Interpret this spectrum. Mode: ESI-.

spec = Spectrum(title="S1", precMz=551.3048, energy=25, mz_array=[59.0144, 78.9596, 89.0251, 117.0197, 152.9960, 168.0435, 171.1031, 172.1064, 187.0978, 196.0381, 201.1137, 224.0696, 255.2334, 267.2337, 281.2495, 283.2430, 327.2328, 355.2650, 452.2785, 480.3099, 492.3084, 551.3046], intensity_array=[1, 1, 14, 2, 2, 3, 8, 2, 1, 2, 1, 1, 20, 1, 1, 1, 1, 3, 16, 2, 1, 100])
Small ions: 117.0197 C4H5O4-, 59.0144 C2H3O2-. No formula scored well. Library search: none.

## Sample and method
Organism listed for the study: Homo sapiens
Study: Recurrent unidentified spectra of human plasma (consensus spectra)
